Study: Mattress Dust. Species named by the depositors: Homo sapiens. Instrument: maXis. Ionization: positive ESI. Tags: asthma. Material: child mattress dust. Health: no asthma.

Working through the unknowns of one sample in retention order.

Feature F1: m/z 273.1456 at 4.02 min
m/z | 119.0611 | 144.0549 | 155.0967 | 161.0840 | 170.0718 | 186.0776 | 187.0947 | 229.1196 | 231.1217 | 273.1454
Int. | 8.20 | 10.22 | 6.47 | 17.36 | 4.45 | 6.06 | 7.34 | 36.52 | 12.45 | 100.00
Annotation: [M+H]+ of C13H16N6O, probably 6-morpholin-4-yl-2-N-phenyl-1,3,5-triazine-2,4-diamine, Nc1nc(Nc2ccccc2)nc(N2CCOCC2)n1.
Candidates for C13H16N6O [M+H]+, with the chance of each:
- 6-morpholin-4-yl-2-N-phenyl-1,3,5-triazine-2,4-diamine, Nc1nc(Nc2ccccc2)nc(N2CCOCC2)n1: 74%
- none of these: 26%
Annotated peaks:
- 273.1454 C13H17N6O+ (precursor)
- 231.1217 C12H15N4O+
- 229.1196 C11H13N6+
- 186.0776 C9H8N5+ (piece *c1nc(N)nc(Nc2ccccc2)n1)
- 170.0718 C10H8N3+
- 144.0549 C8H6N3+
- 119.0611 C7H7N2+

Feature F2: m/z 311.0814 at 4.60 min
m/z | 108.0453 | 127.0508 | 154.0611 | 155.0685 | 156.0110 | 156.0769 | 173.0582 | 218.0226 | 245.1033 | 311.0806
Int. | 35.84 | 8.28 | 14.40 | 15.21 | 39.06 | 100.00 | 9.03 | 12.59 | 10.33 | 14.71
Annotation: [M+H]+ of C12H14N4O4S, probably Sulfadimethoxine, COc1cc(NS(=O)(=O)c2ccc(N)cc2)nc(OC)n1. Class: Benzene and substituted derivatives.
Candidates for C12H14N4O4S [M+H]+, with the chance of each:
- Sulfadimethoxine, COc1cc(NS(=O)(=O)c2ccc(N)cc2)nc(OC)n1: 79%
- sulphamoprine, COc1cc(OC)nc(NS(=O)(=O)c2ccc(N)cc2)n1: 9%
- Sulfadoxine, COc1ncnc(NS(=O)(=O)c2ccc(N)cc2)c1OC: 5%
- none of these: 7%
Annotated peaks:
- 311.0806 C12H15N4O4S+ (precursor)
- 245.1033 C12H13N4O2+
- 218.0226 C6H8N3O4S+ (piece *S(=O)(=O)Nc1cc(OC)nc(OC)n1)
- 156.0769 C6H10N3O2+ (piece *Nc1cc(OC)nc(OC)n1)
- 156.0110 C6H6NO2S+ (piece *S(=O)(=O)c1ccc(N)cc1)
- 154.0611 C6H8N3O2+ (piece *Nc1cc(OC)nc(OC)n1)
- 127.0508 C5H7N2O2+
- 108.0453 C6H6NO+

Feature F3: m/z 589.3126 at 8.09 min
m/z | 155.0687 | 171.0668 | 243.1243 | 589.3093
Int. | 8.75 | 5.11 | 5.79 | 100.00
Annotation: Tentative composition C31H50KO8+. This ion alone may not settle the call.
Annotated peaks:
- 589.3093 C31H50KO8+ (precursor)
- 243.1243 C12H19O5+
- 171.0668 C8H11O4+
- 155.0687 C8H11O3+

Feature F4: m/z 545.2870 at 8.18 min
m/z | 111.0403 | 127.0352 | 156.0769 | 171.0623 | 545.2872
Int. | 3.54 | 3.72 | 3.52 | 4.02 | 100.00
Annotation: Tentative composition C29H46KO7+. This ion alone may not settle the call.

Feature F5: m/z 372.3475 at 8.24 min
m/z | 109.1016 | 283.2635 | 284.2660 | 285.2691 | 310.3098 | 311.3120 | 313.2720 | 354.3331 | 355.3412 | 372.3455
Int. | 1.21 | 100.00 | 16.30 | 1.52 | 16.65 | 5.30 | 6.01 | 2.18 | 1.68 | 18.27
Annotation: C22H46NO3+; most likely C22H45NO3 as [M+H]+. No structure assigned.
Candidates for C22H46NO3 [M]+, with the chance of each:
- 2-hexadecanoyloxyethyl-(2-hydroxyethyl)-dimethylazanium, CCCCCCCCCCCCCCCC(=O)OCC[N+](C)(C)CCO: 11%
- none of these: 89%
Annotated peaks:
- 372.3455 C22H46NO3+ (precursor)
- 313.2720 C19H37O3+
- 310.3098 C20H40NO+
- 283.2635 C18H35O2+

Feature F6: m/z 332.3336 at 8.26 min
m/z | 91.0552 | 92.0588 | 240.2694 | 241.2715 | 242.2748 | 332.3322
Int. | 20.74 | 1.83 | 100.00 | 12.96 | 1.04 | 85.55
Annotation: Tentatively dodecyl-[(4-ethylphenyl)methyl]-dimethylazanium, CCCCCCCCCCCC[N+](C)(C)Cc1ccc(CC)cc1 or a related isomer (C23H42N, [M]+). This scan alone may not settle the call.
Candidates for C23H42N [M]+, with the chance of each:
- dodecyl-[(4-ethylphenyl)methyl]-dimethylazanium, CCCCCCCCCCCC[N+](C)(C)Cc1ccc(CC)cc1: 52%
- none of these: 48%
Annotated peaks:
- 332.3322 C23H42N+ (precursor)
- 240.2694 C16H34N+
- 91.0552 C7H7+

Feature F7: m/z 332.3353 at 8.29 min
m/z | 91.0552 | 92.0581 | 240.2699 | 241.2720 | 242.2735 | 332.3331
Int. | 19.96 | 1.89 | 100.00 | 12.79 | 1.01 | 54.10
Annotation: Tentatively dodecyl-[(4-ethylphenyl)methyl]-dimethylazanium, CCCCCCCCCCCC[N+](C)(C)Cc1ccc(CC)cc1 or a related isomer (C23H42N, [M]+). This scan alone may not settle the call.
Candidates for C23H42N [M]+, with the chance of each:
- dodecyl-[(4-ethylphenyl)methyl]-dimethylazanium, CCCCCCCCCCCC[N+](C)(C)Cc1ccc(CC)cc1: 51%
- none of these: 49%
Annotated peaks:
- 332.3331 C23H42N+ (precursor)
- 240.2699 C16H34N+
- 91.0552 C7H7+

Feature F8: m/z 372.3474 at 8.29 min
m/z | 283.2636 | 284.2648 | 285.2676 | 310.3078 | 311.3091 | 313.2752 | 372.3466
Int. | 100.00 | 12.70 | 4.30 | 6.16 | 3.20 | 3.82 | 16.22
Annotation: Tentatively 2-hexadecanoyloxyethyl-(2-hydroxyethyl)-dimethylazanium, CCCCCCCCCCCCCCCC(=O)OCC[N+](C)(C)CCO or a related isomer (C22H46NO3, [M]+). Class: Organonitrogen compounds.
Candidates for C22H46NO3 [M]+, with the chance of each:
- 2-hexadecanoyloxyethyl-(2-hydroxyethyl)-dimethylazanium, CCCCCCCCCCCCCCCC(=O)OCC[N+](C)(C)CCO: 62%
- none of these: 38%
Annotated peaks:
- 372.3466 C22H46NO3+ (precursor)
- 310.3078 C20H40NO+
- 283.2636 C18H35O2+

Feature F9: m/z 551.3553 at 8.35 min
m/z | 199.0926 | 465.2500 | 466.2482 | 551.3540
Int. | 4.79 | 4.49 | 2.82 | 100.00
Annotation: C29H52NaO8+; most likely C29H52O8 as [M+Na]+. No structure assigned. Class: Benzene and substituted derivatives. This scan alone may not settle the call.
Candidates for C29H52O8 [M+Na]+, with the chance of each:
- CCCCCCC(C)(C)c1ccc(OCCOCCOCCOCCOCCOCCOCCO)cc1: 44%
- CCC(C)(C)CC(C)(C)c1ccc(OCCOCCOCCOCCOCCOCCOCCO)cc1 (in silico): 3%
- none of these: 53%
Annotated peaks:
- 551.3540 C29H52NaO8+ (precursor)
- 465.2500 C23H38NaO8+
- 199.0926 C8H16NaO4+

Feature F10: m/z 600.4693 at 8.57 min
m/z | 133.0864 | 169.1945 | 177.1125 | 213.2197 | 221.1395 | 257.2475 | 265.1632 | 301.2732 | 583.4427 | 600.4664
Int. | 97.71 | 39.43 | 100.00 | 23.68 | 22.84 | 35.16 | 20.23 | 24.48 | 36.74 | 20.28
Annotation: Tentatively Polidocanol, CCCCCCCCCCCCOCCOCCOCCOCCOCCOCCOCCOCCOCCO or a related isomer (C30H62O10, [M+NH4]+). Class: Organooxygen compounds.
Candidates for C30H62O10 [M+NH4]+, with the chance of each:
- Polidocanol, CCCCCCCCCCCCOCCOCCOCCOCCOCCOCCOCCOCCOCCO: 58%
- none of these: 42%
Annotated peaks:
- 600.4664 C30H66NO10+ (precursor)
- 583.4427 C30H63O10+
- 301.2732 C18H37O3+
- 265.1632 C12H25O6+
- 257.2475 C16H33O2+
- 221.1395 C10H21O5+
- 213.2197 C14H29O+
- 169.1945 C12H25+

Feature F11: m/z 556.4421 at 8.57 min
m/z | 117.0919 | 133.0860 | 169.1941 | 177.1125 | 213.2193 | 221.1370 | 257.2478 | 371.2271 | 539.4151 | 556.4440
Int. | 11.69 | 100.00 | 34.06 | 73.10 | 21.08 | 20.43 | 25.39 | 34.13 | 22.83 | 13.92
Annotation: Tentatively Octaethylene glycol monododecyl ether, CCCCCCCCCCCCOCCOCCOCCOCCOCCOCCOCCOCCO or a related isomer (C28H58O9, [M+NH4]+). Class: Organooxygen compounds.
Candidates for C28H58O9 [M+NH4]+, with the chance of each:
- Octaethylene glycol monododecyl ether, CCCCCCCCCCCCOCCOCCOCCOCCOCCOCCOCCOCCO: 60%
- none of these: 40%
Annotated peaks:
- 556.4440 C28H62NO9+ (precursor)
- 539.4151 C28H59O9+
- 371.2271 C16H35O9+
- 257.2478 C16H33O2+
- 221.1370 C10H21O5+
- 213.2193 C14H29O+
- 169.1941 C12H25+
- 117.0919 C6H13O2+

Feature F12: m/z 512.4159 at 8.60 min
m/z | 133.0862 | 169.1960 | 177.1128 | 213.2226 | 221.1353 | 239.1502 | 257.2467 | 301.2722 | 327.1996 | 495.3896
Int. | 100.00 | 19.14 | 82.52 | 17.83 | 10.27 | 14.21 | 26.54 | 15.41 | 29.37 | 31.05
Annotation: Tentatively Dodecylheptaglycol, CCCCCCCCCCCCOCCOCCOCCOCCOCCOCCOCCO or a related isomer (C26H54O8, [M+NH4]+). Class: Organooxygen compounds.
Candidates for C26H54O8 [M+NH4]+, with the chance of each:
- Dodecylheptaglycol, CCCCCCCCCCCCOCCOCCOCCOCCOCCOCCOCCO: 64%
- none of these: 36%
Annotated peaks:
- 495.3896 C26H55O8+
- 327.1996 C14H31O8+
- 257.2467 C16H33O2+
- 239.1502 C10H23O6+
- 213.2226 C14H29O+
- 169.1960 C12H25+

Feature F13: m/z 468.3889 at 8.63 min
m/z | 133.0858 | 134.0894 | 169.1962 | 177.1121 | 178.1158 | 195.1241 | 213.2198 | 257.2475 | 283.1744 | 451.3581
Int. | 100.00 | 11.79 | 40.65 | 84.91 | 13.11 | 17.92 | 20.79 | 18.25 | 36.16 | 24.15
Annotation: Tentatively Hexaethylene glycol monododecyl ether, CCCCCCCCCCCCOCCOCCOCCOCCOCCOCCO or a related isomer (C24H50O7, [M+NH4]+). Class: Organooxygen compounds.
Candidates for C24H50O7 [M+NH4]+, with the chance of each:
- Hexaethylene glycol monododecyl ether, CCCCCCCCCCCCOCCOCCOCCOCCOCCOCCO: 53%
- none of these: 47%
Annotated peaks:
- 451.3581 C24H51O7+
- 283.1744 C12H27O7+
- 257.2475 C16H33O2+
- 213.2198 C14H29O+
- 195.1241 C8H19O5+
- 169.1962 C12H25+

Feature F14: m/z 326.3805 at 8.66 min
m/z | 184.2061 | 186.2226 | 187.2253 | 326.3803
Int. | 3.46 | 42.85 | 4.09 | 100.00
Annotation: Tentatively Didecyl-dimethylammonium, CCCCCCCCCC[N+](C)(C)CCCCCCCCCC or a related isomer (C22H48N, [M]+). Class: Organonitrogen compounds. This scan alone may not settle the call.
Candidates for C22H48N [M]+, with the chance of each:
- Didecyl-dimethylammonium, CCCCCCCCCC[N+](C)(C)CCCCCCCCCC: 64%
- none of these: 36%
Annotated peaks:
- 326.3803 C22H48N+ (precursor)
- 186.2226 C12H28N+
- 184.2061 C12H26N+

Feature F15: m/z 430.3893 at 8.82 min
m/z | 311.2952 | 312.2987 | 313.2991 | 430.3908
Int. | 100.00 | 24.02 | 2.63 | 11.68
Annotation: Tentatively bis(2-hydroxyethyl)-methyl-(2-octadecanoyloxyethyl)azanium, CCCCCCCCCCCCCCCCCC(=O)OCC[N+](C)(CCO)CCO or a related isomer (C25H52NO4, [M]+).
Candidates, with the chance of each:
- bis(2-hydroxyethyl)-methyl-(2-octadecanoyloxyethyl)azanium, CCCCCCCCCCCCCCCCCC(=O)OCC[N+](C)(CCO)CCO as [M]+: 62%
- 2-(2-prop-2-enoxyethoxy)ethyl octadecanoate, C=CCOCCOCCOC(=O)CCCCCCCCCCCCCCCCC as [M+NH4]+: 4%
- 2-[2-[2-(methylamino)ethoxy]ethoxy]ethyl octadecanoate, CCCCCCCCCCCCCCCCCC(=O)OCCOCCOCCNC as [M+H]+: 3%
- none of these: 31%
Annotated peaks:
- 430.3908 C25H52NO4+ (precursor)
- 311.2952 C20H39O2+

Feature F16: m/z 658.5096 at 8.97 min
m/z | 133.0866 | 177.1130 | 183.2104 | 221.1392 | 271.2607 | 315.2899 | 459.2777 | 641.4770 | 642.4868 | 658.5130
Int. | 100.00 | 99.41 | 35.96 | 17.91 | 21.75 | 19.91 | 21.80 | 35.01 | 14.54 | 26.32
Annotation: Tentatively C13-Alcohol-10-ethoxylate, CCCCCCCCCCCCCOCCOCCOCCOCCOCCOCCOCCOCCOCCOCCO or a related isomer (C33H68O11, [M+NH4]+). Class: Organooxygen compounds.
Candidates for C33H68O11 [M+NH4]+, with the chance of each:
- C13-Alcohol-10-ethoxylate, CCCCCCCCCCCCCOCCOCCOCCOCCOCCOCCOCCOCCOCCOCCO: 41%
- CC(C)CCCCCCCCCCOCCOCCOCCOCCOCCOCCOCCOCCOCCOCCO: 4%
- none of these: 55%
Annotated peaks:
- 658.5130 C33H72NO11+ (precursor)
- 641.4770 C33H69O11+
- 459.2777 C20H43O11+
- 315.2899 C19H39O3+
- 271.2607 C17H35O2+
- 221.1392 C10H21O5+
- 183.2104 C13H27+

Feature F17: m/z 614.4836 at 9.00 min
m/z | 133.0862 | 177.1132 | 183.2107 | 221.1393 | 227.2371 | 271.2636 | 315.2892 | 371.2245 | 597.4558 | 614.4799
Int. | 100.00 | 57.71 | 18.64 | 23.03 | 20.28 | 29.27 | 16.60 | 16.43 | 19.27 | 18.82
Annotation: Tentatively CCCCCCCCCCCCCOCCOCCOCCOCCOCCOCCOCCOCCOCCO or a related isomer (C31H64O10, [M+NH4]+). Class: Organooxygen compounds.
Candidates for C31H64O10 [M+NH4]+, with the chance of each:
- CCCCCCCCCCCCCOCCOCCOCCOCCOCCOCCOCCOCCOCCO: 37%
- CC(C)CCCCCCCCCCOCCOCCOCCOCCOCCOCCOCCOCCOCCO: 6%
- CCCCCCCCCCC(C)COCCOCCOCCOCCOCCOCCOCCOCCOCCO: 4%
- none of these: 53%
Annotated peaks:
- 614.4799 C31H68NO10+ (precursor)
- 597.4558 C31H65O10+
- 371.2245 C16H35O9+
- 315.2892 C19H39O3+
- 271.2636 C17H35O2+
- 227.2371 C15H31O+
- 221.1393 C10H21O5+
- 183.2107 C13H27+

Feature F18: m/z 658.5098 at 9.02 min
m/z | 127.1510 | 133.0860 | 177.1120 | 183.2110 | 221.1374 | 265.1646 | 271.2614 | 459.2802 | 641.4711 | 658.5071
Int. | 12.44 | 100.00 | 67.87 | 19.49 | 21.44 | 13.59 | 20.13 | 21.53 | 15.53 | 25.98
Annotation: C33H72NO11+; most likely C33H68O11 as [M+NH4]+. No structure assigned. Class: Organooxygen compounds.
Candidates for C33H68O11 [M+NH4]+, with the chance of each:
- C13-Alcohol-10-ethoxylate, CCCCCCCCCCCCCOCCOCCOCCOCCOCCOCCOCCOCCOCCOCCO: 26%
- CC(C)CCCCCCCCCCOCCOCCOCCOCCOCCOCCOCCOCCOCCOCCO: 9%
- none of these: 65%
Annotated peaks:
- 658.5071 C33H72NO11+ (precursor)
- 459.2802 C20H43O11+
- 271.2614 C17H35O2+
- 265.1646 C12H25O6+
- 221.1374 C10H21O5+
- 183.2110 C13H27+

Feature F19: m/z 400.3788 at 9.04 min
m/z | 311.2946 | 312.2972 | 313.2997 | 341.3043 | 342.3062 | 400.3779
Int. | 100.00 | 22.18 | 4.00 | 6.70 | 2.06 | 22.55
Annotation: Tentatively 2-hydroxyethyl-dimethyl-(2-octadecanoyloxyethyl)azanium, CCCCCCCCCCCCCCCCCC(=O)OCC[N+](C)(C)CCO or a related isomer (C24H50NO3, [M]+).
Candidates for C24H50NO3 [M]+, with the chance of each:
- 2-hydroxyethyl-dimethyl-(2-octadecanoyloxyethyl)azanium, CCCCCCCCCCCCCCCCCC(=O)OCC[N+](C)(C)CCO: 59%
- none of these: 41%
Annotated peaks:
- 400.3779 C24H50NO3+ (precursor)
- 341.3043 C21H41O3+
- 311.2946 C20H39O2+

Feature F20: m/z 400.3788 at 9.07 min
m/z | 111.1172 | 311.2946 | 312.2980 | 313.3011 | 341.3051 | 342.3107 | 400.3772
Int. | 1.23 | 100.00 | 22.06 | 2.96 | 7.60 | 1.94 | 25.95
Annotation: Tentatively 2-hydroxyethyl-dimethyl-(2-octadecanoyloxyethyl)azanium, CCCCCCCCCCCCCCCCCC(=O)OCC[N+](C)(C)CCO or a related isomer (C24H50NO3, [M]+).
Candidates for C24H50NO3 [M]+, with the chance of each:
- 2-hydroxyethyl-dimethyl-(2-octadecanoyloxyethyl)azanium, CCCCCCCCCCCCCCCCCC(=O)OCC[N+](C)(C)CCO: 59%
- none of these: 41%
Annotated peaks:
- 400.3772 C24H50NO3+ (precursor)
- 341.3051 C21H41O3+
- 311.2946 C20H39O2+

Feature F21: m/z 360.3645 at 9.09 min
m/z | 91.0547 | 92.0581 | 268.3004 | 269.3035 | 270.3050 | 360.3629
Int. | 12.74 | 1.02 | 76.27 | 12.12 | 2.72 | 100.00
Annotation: Likely Cetalkonium, CCCCCCCCCCCCCCCC[N+](C)(C)Cc1ccccc1 or a close isomer (C25H46N, [M]+).
Candidates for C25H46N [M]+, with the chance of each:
- Cetalkonium, CCCCCCCCCCCCCCCC[N+](C)(C)Cc1ccccc1: 83%
- none of these: 17%
Annotated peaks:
- 360.3629 C25H46N+ (precursor)
- 268.3004 C18H38N+
- 91.0547 C7H7+

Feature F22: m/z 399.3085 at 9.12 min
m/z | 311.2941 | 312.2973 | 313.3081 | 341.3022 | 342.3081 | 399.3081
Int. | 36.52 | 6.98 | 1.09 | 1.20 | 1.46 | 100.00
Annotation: Tentatively 2-[2-[2-(2-tridecan-7-yloxyethoxy)ethoxy]ethoxy]ethanol, CCCCCCC(CCCCCC)OCCOCCOCCOCCO or a related isomer (C21H44O5, [M+Na]+). This ion alone may not settle the call.
Annotated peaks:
- 399.3081 C21H44NaO5+ (precursor)
- 311.2941 C20H39O2+

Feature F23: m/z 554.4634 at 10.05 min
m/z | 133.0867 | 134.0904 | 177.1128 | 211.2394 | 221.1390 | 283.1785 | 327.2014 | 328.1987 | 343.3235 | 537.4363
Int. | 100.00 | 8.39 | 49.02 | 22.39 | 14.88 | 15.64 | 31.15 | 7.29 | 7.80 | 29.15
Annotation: Tentatively CCCCCCCCCCCCCCCOCCOCCOCCOCCOCCOCCOCCO or a related isomer (C29H60O8, [M+NH4]+). Class: Organooxygen compounds.
Candidates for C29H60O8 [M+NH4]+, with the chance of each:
- CCCCCCCCCCCCCCCOCCOCCOCCOCCOCCOCCOCCO: 55%
- none of these: 45%
Annotated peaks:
- 537.4363 C29H61O8+
- 328.1987 C13H30NO8+
- 327.2014 C14H31O8+
- 211.2394 C15H31+

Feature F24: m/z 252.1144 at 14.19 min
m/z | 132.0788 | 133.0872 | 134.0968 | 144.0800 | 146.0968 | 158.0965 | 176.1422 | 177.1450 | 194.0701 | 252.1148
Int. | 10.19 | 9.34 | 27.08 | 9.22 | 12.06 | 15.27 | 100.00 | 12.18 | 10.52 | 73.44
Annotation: By mass alone: 146.0968 C10H12N+. Formula candidates: C14H19ClNO+, score 0.33.

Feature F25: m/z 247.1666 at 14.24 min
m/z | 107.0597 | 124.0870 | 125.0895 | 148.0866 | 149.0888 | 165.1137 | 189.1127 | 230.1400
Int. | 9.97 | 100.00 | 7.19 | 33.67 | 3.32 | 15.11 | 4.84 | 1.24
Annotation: Tentative composition C12H19N6+.
Annotated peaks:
- 189.1127 C10H13N4+
- 165.1137 C8H13N4+
- 148.0866 C8H10N3+
- 124.0870 C6H10N3+
- 107.0597 C6H7N2+

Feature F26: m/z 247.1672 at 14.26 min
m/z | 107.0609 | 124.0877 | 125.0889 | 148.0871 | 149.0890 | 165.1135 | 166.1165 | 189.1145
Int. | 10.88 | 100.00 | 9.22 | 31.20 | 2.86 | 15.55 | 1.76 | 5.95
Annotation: Tentative composition C12H19N6+.
Annotated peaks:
- 189.1145 C10H13N4+
- 165.1135 C8H13N4+
- 148.0871 C8H10N3+
- 124.0877 C6H10N3+
- 107.0609 C6H7N2+
